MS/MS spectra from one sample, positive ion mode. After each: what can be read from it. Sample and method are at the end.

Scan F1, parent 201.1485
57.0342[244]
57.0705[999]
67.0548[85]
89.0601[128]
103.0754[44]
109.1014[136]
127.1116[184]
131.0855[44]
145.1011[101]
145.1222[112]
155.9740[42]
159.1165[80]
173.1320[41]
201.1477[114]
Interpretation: Low-mass fragments fit 109.1014 C8H13+, 89.0601 C4H9O2+, 67.0548 C5H7+, 57.0705 C4H9+, 57.0342 C3H5O+. No formula scored well. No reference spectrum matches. Retention 219 s.

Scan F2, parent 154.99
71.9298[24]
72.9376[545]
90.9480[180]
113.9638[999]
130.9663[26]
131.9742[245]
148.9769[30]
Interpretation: Reads as inorganic or metal-containing ion. Confidence 0.80. Retention 218 s.

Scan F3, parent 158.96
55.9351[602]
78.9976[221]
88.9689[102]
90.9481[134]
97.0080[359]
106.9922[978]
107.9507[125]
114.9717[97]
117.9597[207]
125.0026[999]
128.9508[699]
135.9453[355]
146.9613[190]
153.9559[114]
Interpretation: Reads as inorganic or metal-containing ion. Confidence 0.80. Retention 216 s.

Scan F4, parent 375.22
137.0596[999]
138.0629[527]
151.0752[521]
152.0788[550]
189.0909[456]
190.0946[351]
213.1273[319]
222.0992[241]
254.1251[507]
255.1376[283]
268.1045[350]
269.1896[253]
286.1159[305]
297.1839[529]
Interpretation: No formula scored well. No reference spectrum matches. Retention 219 s.

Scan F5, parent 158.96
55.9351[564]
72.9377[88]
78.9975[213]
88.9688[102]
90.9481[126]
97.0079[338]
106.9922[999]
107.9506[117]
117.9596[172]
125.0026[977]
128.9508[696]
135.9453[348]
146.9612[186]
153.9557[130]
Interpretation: Reads as inorganic or metal-containing ion. Confidence 0.80. Retention 219 s.

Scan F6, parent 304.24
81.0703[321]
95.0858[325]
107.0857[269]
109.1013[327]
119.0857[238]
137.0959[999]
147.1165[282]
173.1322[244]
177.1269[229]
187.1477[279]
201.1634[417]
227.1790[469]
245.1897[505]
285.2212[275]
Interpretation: Low-mass fragments fit 173.1322 C13H17+, 147.1165 C11H15+, 119.0857 C9H11+, 109.1013 C8H13+, 107.0857 C8H11+, 95.0858 C7H11+, 81.0703 C6H9+. No formula scored well. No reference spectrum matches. Retention 220 s.

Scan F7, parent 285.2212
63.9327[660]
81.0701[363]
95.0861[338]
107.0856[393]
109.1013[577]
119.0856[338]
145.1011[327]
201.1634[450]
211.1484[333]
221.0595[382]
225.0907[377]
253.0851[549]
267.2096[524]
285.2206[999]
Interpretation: Low-mass fragments fit 145.1011 C11H13+, 119.0856 C9H11+, 109.1013 C8H13+, 107.0856 C8H11+, 95.0861 C7H11+, 81.0701 C6H9+. No formula scored well. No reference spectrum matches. Retention 220 s.

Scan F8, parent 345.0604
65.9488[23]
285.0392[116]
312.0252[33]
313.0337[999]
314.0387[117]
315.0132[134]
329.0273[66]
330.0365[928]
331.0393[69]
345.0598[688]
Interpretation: No formula scored well. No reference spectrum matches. Retention 218 s.

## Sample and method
Sample origin: Euphorbiaceae
MS platform: Q-Exactive Plus
Preparation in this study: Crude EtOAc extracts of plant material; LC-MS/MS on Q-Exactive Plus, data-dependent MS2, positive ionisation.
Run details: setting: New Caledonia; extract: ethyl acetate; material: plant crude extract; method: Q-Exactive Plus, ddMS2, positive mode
Title: New Caledonian Euphorbiaceae part2
Repository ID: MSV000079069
